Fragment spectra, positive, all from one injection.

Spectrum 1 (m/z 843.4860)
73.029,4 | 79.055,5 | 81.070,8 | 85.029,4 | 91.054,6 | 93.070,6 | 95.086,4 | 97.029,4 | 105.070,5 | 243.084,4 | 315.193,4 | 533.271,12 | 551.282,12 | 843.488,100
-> Likely formula C45H72O13 ([M+Na]+, ion C45H72NaO13+). This scan alone may not settle the call. (p = 0.86). Eluted at 12.8 min.
Fragment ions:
  73.029 C3H5O2+
  79.055 C6H7+
  81.070 C6H9+
  85.029 C4H5O2+
  91.054 C7H7+
  93.070 C7H9+
  95.086 C7H11+
  97.029 C5H5O2+
  105.070 C8H9+
  243.084 C9H16NaO6+
  315.193 C18H28NaO3+
  533.271 C27H42NaO9+
  551.282 C27H44NaO10+
  843.488 precursor

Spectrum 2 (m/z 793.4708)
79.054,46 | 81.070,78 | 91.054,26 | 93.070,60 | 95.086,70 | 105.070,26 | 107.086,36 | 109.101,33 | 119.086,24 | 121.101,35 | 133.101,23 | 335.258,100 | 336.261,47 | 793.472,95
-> Low-mass fragments fit 133.101 C10H13+, 121.101 C9H13+, 119.086 C9H11+, 109.101 C8H13+, 107.086 C8H11+, 105.070 C8H9+, 95.086 C7H11+, 93.070 C7H9+, 91.054 C7H7+, 81.070 C6H9+, 79.054 C6H7+. No confident formula. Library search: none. Eluted at 13.2 min.

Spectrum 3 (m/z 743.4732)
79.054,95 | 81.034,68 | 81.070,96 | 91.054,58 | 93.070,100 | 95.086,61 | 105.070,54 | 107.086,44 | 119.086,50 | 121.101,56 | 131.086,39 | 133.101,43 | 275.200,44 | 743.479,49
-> Tentative formulas, best first: C43H67O10+, score 0.72. The first would be C43H66O10 as [M+H]+. If C43H67O10+: peaks explained: 275.200 C18H27O2+, 133.101 C10H13+, 131.086 C10H11+, 121.101 C9H13+, 119.086 C9H11+, 107.086 C8H11+, 105.070 C8H9+, 95.086 C7H11+, 93.070 C7H9+, 91.054 C7H7+, 81.070 C6H9+, 81.034 C5H5O+, 79.054 C6H7+. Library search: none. Eluted at 13.4 min.

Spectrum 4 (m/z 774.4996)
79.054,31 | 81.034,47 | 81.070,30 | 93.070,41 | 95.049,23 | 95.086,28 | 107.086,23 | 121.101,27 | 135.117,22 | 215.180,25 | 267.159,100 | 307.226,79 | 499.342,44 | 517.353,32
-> Low-mass fragments fit 135.117 C10H15+, 121.101 C9H13+, 107.086 C8H11+, 95.086 C7H11+, 95.049 C6H7O+, 93.070 C7H9+, 81.070 C6H9+, 81.034 C5H5O+, 79.054 C6H7+. No confident formula. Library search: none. Eluted at 13.4 min.

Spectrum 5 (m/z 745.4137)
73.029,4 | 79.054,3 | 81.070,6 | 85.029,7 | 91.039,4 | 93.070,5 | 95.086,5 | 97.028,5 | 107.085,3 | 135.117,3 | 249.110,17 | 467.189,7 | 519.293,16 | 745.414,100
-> Likely formula C39H62O12 ([M+Na]+, ion C39H62NaO12+). (p = 0.76). Eluted at 13.0 min.
Fragment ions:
  73.029 C3H5O2+
  79.054 C6H7+
  81.070 C6H9+
  85.029 C4H5O2+
  91.039 C3H7O3+
  93.070 C7H9+
  95.086 C7H11+
  97.028 C5H5O2+
  107.085 C8H11+
  135.117 C10H15+
  249.110 C12H18NaO4+
  467.189 C21H32NaO10+
  519.293 C27H44NaO8+
  745.414 precursor

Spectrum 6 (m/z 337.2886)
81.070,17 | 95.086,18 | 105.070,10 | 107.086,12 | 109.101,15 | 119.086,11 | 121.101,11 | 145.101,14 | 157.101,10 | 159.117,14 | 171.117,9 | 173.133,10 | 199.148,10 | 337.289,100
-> Ion formula probably C25H37+. (p = 0.77). Eluted at 13.4 min.
Fragment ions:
  81.070 C6H9+
  95.086 C7H11+
  105.070 C8H9+
  107.086 C8H11+
  109.101 C8H13+
  119.086 C9H11+
  121.101 C9H13+
  145.101 C11H13+ loss of C14H24
  157.101 C12H13+ loss of C13H24
  159.117 C12H15+ loss of C13H22
  171.117 C13H15+ loss of C12H22
  173.133 C13H17+ loss of C12H20
  199.148 C15H19+ loss of C10H18
  337.289 precursor

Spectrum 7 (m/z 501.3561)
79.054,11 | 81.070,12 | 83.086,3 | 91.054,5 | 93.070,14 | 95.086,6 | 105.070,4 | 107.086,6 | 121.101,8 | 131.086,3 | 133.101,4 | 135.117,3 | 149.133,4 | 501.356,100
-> Ion formula probably C31H49O5+. Eluted at 13.5 min.
Fragment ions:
  79.054 C6H7+
  81.070 C6H9+
  83.086 C6H11+
  91.054 C7H7+
  93.070 C7H9+
  95.086 C7H11+
  105.070 C8H9+
  107.086 C8H11+
  121.101 C9H13+
  131.086 C10H11+
  133.101 C10H13+
  135.117 C10H15+
  149.133 C11H17+
  501.356 precursor

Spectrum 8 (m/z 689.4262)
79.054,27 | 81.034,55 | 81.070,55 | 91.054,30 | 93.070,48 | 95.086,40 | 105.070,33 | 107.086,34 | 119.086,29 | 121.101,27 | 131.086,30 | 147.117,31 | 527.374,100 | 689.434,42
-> Losses from the precursor: C6H10O5 to 527.374. Tentative formulas, best first: C39H61O10+, score 0.89. The first would be C39H60O10 as [M+H]+. If C39H61O10+: fragment formulas: 527.374 C33H51O5+, 147.117 C11H15+, 131.086 C10H11+, 121.101 C9H13+, 119.086 C9H11+, 107.086 C8H11+, 105.070 C8H9+, 95.086 C7H11+, 93.070 C7H9+, 91.054 C7H7+, 81.070 C6H9+, 81.034 C5H5O+, 79.054 C6H7+. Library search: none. Eluted at 12.7 min.

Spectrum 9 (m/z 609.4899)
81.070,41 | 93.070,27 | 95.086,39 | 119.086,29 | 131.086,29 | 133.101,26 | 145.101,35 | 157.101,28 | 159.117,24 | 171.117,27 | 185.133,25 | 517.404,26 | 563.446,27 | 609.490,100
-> Low-mass fragments fit 171.117 C13H15+, 159.117 C12H15+, 157.101 C12H13+, 145.101 C11H13+, 133.101 C10H13+, 131.086 C10H11+, 119.086 C9H11+, 95.086 C7H11+, 93.070 C7H9+, 81.070 C6H9+. Tentative formulas, best first: C40H65O4+, score 0.27. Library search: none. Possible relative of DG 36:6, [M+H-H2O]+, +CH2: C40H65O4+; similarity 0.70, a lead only. Eluted at 13.2 min.

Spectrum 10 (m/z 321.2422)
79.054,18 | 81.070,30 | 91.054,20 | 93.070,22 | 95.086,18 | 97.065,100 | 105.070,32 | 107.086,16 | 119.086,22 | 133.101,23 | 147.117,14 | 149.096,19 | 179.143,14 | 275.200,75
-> A weak lead: FA 18:4;O ethyl ester, C20H32O3, [M+H]+. (p = 0.68). Eluted at 13.5 min.
Fragment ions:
  79.054 C6H7+
  81.070 C6H9+
  91.054 C7H7+
  93.070 C7H9+
  95.086 C7H11+
  97.065 C6H9O+
  105.070 C8H9+
  107.086 C8H11+
  119.086 C9H11+
  133.101 C10H13+ loss of C10H20O3
  147.117 C11H15+ loss of C9H18O3
  149.096 C10H13O+ loss of C10H20O2
  179.143 C12H19O+ loss of C8H14O2
  275.200 C18H27O2+ loss of C2H6O

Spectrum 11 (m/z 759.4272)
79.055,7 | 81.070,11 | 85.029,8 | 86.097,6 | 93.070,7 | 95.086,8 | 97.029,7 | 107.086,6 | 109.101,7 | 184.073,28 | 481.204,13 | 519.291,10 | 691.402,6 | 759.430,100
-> Low-mass fragments fit 109.101 C8H13+, 107.086 C8H11+, 97.029 C5H5O2+, 95.086 C7H11+, 93.070 C7H9+, 86.097 C5H12N+, 85.029 C4H5O2+, 81.070 C6H9+, 79.055 C6H7+. No confident formula. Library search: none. Eluted at 13.4 min.

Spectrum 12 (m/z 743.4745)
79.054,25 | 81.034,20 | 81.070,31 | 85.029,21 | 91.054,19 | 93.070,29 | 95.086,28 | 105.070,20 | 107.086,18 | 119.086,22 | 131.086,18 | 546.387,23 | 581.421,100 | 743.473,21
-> Losses from the precursor: C6H10O5 to 581.421. Low-mass fragments fit 131.086 C10H11+, 119.086 C9H11+, 107.086 C8H11+, 105.070 C8H9+, 95.086 C7H11+, 93.070 C7H9+, 91.054 C7H7+, 85.029 C4H5O2+, 81.070 C6H9+, 81.034 C5H5O+, 79.054 C6H7+. Tentative formulas, best first: C43H67O10+, score 0.31. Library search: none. Eluted at 12.7 min.

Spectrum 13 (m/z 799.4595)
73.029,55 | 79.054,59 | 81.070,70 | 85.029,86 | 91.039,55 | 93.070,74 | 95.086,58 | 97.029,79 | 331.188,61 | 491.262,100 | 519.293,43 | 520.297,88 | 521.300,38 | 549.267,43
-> Ion formula probably C43H68NaO12+. This ion alone may not settle the call. (p = 0.71). Eluted at 13.1 min.
Fragment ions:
  73.029 C3H5O2+
  79.054 C6H7+
  81.070 C6H9+
  85.029 C4H5O2+
  91.039 C3H7O3+
  93.070 C7H9+
  95.086 C7H11+
  97.029 C5H5O2+
  331.188 C18H28NaO4+
  491.262 C25H40NaO8+
  519.293 C27H44NaO8+
  549.267 C27H42NaO10+

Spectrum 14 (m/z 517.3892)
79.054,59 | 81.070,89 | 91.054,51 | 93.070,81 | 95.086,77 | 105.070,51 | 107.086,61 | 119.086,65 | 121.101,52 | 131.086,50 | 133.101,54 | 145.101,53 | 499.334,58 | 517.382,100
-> Tentative formulas, best first: C32H53O5+, score 0.87. If C32H53O5+: main product ions: 145.101 C11H13+, 133.101 C10H13+, 131.086 C10H11+, 121.101 C9H13+, 119.086 C9H11+, 107.086 C8H11+, 105.070 C8H9+, 95.086 C7H11+, 93.070 C7H9+, 91.054 C7H7+, 81.070 C6H9+, 79.054 C6H7+. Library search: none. Eluted at 13.3 min.

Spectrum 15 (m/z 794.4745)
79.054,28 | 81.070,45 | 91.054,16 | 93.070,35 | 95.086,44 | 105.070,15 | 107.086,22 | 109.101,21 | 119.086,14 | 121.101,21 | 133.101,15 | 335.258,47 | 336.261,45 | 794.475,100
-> Low-mass fragments fit 133.101 C10H13+, 121.101 C9H13+, 119.086 C9H11+, 109.101 C8H13+, 107.086 C8H11+, 105.070 C8H9+, 95.086 C7H11+, 93.070 C7H9+, 91.054 C7H7+, 81.070 C6H9+, 79.054 C6H7+. No confident formula. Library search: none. Eluted at 13.3 min.

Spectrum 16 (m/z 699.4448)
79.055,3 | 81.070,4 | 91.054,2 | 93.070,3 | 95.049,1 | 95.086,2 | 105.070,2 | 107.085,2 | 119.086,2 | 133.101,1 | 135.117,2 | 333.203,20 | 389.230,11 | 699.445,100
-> Ion formula probably C39H64NaO9+. (p = 0.51). Eluted at 13.0 min.
Fragment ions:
  79.055 C6H7+
  81.070 C6H9+
  91.054 C7H7+
  93.070 C7H9+
  95.049 C6H7O+
  95.086 C7H11+
  105.070 C8H9+
  107.085 C8H11+
  119.086 C9H11+
  133.101 C10H13+
  135.117 C10H15+
  333.203 C18H30NaO4+
  389.230 C21H34NaO5+
  699.445 precursor

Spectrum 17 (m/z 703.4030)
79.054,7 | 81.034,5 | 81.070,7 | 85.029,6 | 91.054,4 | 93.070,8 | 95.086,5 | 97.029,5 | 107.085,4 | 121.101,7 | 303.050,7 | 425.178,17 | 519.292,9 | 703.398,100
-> Low-mass fragments fit 121.101 C9H13+, 107.085 C8H11+, 97.029 C5H5O2+, 95.086 C7H11+, 93.070 C7H9+, 91.054 C7H7+, 85.029 C4H5O2+, 81.070 C6H9+, 81.034 C5H5O+, 79.054 C6H7+. Tentative formulas, best first: C37H60NaO11+, score 0.29. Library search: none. Eluted at 13.3 min.

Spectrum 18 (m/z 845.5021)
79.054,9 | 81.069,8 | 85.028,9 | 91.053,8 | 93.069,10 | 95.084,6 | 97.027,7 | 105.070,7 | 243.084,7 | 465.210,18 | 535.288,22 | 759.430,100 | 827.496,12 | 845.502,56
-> Low-mass fragments fit 105.070 C8H9+. No confident formula. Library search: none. Eluted at 13.1 min.

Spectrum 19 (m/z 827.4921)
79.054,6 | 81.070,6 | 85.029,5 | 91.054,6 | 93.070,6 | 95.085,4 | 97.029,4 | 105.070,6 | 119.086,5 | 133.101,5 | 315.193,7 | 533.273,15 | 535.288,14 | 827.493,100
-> Low-mass fragments fit 133.101 C10H13+, 119.086 C9H11+, 105.070 C8H9+, 97.029 C5H5O2+, 95.085 C7H11+, 93.070 C7H9+, 91.054 C7H7+, 85.029 C4H5O2+, 81.070 C6H9+, 79.054 C6H7+. No confident formula. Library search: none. Eluted at 13.3 min.

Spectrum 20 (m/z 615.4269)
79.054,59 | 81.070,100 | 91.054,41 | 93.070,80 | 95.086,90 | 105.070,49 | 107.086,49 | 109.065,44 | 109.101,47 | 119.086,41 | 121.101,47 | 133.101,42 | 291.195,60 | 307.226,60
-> Likely formula C37H58O7 ([M+H]+, ion C37H59O7+). (p = 0.79). Eluted at 13.1 min.
Fragment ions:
  79.054 C6H7+
  81.070 C6H9+
  91.054 C7H7+
  93.070 C7H9+
  95.086 C7H11+
  105.070 C8H9+
  107.086 C8H11+
  109.065 C7H9O+
  109.101 C8H13+
  119.086 C9H11+
  121.101 C9H13+
  133.101 C10H13+
  291.195 C18H27O3+
  307.226 C19H31O3+

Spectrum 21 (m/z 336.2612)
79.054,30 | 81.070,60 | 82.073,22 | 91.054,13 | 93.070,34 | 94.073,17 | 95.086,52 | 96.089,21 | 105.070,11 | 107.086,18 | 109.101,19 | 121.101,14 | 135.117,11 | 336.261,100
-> The ion is C21H35O3+. What was isolated is the M+1 isotope of that ion. (p = 0.96). Eluted at 13.0 min.

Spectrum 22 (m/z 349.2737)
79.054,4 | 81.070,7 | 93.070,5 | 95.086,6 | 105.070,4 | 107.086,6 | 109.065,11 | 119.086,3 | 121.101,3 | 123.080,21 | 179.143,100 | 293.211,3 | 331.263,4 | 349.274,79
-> [M+H]+ of C22H36O3; a weak lead is 12,15-Epoxy-13,14-dimethyleicosa-10,12,14-trienoic acid, CCCCCc1oc(C=CCCCCCCCCC(=O)O)c(C)c1C or something close to it. (p = 0.52). Eluted at 13.1 min.
Fragment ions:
  79.054 C6H7+
  81.070 C6H9+
  93.070 C7H9+
  95.086 C7H11+
  107.086 C8H11+
  109.065 C7H9O+
  123.080 C8H11O+
  179.143 C12H19O+ loss of C10H18O2
  349.274 precursor
Chance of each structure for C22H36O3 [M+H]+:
  0.33 12,15-Epoxy-13,14-dimethyleicosa-10,12,14-trienoic acid, CCCCCc1oc(C=CCCCCCCCCC(=O)O)c(C)c1C
  0.67 none of these

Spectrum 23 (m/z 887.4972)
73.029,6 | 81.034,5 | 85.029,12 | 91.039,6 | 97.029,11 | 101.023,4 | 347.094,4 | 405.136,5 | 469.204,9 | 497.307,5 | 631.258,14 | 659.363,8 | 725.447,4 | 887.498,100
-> Likely formula C43H76O17 ([M+Na]+, ion C43H76NaO17+). (p = 0.76). Eluted at 13.2 min.
Fragment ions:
  73.029 C3H5O2+
  81.034 C5H5O+
  85.029 C4H5O2+
  91.039 C3H7O3+
  97.029 C5H5O2+
  101.023 C4H5O3+
  347.094 C12H20NaO10+
  405.136 C15H26NaO11+
  469.204 C21H34NaO10+
  631.258 C27H44NaO15+
  887.498 precursor

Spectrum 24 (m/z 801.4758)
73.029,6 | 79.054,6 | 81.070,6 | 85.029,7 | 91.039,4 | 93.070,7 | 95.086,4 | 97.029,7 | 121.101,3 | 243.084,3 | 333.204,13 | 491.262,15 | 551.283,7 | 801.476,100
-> Likely formula C43H70O12 ([M+Na]+, ion C43H70NaO12+). (p = 0.74). Eluted at 13.1 min.
Fragment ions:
  73.029 C3H5O2+
  79.054 C6H7+
  81.070 C6H9+
  85.029 C4H5O2+
  91.039 C3H7O3+
  93.070 C7H9+
  95.086 C7H11+
  97.029 C5H5O2+
  121.101 C9H13+
  243.084 C9H16NaO6+
  333.204 C18H30NaO4+
  491.262 C25H40NaO8+
  551.283 C27H44NaO10+
  801.476 precursor

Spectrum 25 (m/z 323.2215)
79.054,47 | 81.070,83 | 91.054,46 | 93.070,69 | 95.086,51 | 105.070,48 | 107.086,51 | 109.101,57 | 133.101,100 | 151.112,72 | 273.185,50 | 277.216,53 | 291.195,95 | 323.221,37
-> A weak lead: FA 18:4;O2 methyl ester, C19H30O4, [M+H]+. (p = 0.51). Eluted at 12.9 min.
Fragment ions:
  79.054 C6H7+
  81.070 C6H9+
  91.054 C7H7+
  93.070 C7H9+
  95.086 C7H11+
  105.070 C8H9+
  107.086 C8H11+
  109.101 C8H13+
  133.101 C10H13+ loss of C9H18O4
  151.112 C10H15O+ loss of C9H16O3
  273.185 C18H25O2+ loss of CH6O2
  277.216 C18H29O2+ loss of CH2O2
  291.195 C18H27O3+ loss of CH4O
  323.221 precursor

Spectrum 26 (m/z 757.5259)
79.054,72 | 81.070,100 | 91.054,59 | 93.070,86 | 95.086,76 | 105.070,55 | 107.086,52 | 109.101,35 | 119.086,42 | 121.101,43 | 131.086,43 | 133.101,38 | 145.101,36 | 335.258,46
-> Tentative formulas, best first: C45H73O9+, score 0.70. The first would be C45H72O9 as [M+H]+. If C45H73O9+: fragments: 335.258 C21H35O3+, 145.101 C11H13+, 133.101 C10H13+, 131.086 C10H11+, 121.101 C9H13+, 119.086 C9H11+, 109.101 C8H13+, 107.086 C8H11+, 105.070 C8H9+, 95.086 C7H11+, 93.070 C7H9+, 91.054 C7H7+, 81.070 C6H9+, 79.054 C6H7+. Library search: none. Eluted at 13.0 min.

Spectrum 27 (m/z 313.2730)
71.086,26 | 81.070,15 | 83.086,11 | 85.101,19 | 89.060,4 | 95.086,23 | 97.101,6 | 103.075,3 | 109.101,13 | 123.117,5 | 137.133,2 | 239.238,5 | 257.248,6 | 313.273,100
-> A weak lead: MG 16:0, C19H38O4, [M+H-H2O]+. (p = 0.62). Eluted at 12.9 min.
Fragment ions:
  71.086 C5H11+
  81.070 C6H9+
  83.086 C6H11+
  85.101 C6H13+
  95.086 C7H11+
  97.101 C7H13+
  103.075 C5H11O2+
  109.101 C8H13+
  123.117 C9H15+ loss of C10H22O3
  137.133 C10H17+ loss of C9H20O3
  239.238 C16H31O+ loss of C3H6O2
  257.248 C16H33O2+ loss of C3H4O
  313.273 precursor

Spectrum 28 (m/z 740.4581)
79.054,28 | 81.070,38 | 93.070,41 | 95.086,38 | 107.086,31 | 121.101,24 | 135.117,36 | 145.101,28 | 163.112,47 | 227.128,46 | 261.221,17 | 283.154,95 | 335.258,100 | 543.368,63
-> Ion formula probably C39H66NO12+. (p = 0.64). Eluted at 13.1 min.
Fragment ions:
  79.054 C6H7+
  81.070 C6H9+
  93.070 C7H9+
  95.086 C7H11+
  107.086 C8H11+
  121.101 C9H13+
  135.117 C10H15+
  145.101 C11H13+
  163.112 C11H15O+
  227.128 C12H19O4+
  261.221 C18H29O+
  283.154 C15H23O5+
  335.258 C21H35O3+
  543.368 C33H51O6+ loss of C6H15NO6

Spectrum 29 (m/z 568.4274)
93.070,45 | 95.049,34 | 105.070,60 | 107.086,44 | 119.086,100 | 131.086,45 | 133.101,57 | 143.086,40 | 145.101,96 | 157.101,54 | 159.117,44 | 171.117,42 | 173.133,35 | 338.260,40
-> Low-mass fragments fit 173.133 C13H17+, 171.117 C13H15+, 159.117 C12H15+, 157.101 C12H13+, 145.101 C11H13+, 143.086 C11H11+, 133.101 C10H13+, 131.086 C10H11+, 119.086 C9H11+, 107.086 C8H11+, 105.070 C8H9+, 95.049 C6H7O+, 93.070 C7H9+. Tentative formulas, best first: C36H59NO2P+, score 0.13. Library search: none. Eluted at 12.9 min.

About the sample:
Species: Solanum lycopersicum
Acquired on: Q Exactive
Study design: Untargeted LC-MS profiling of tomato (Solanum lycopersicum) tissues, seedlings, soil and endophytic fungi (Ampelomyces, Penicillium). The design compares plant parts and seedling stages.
Extract: methanol-water (1:1)
Material: Seedling
Time: 2 days post planting
Method: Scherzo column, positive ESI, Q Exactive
Study: Tomato Endophyte Positive Mode
Keywords: Tomato, Endophyte
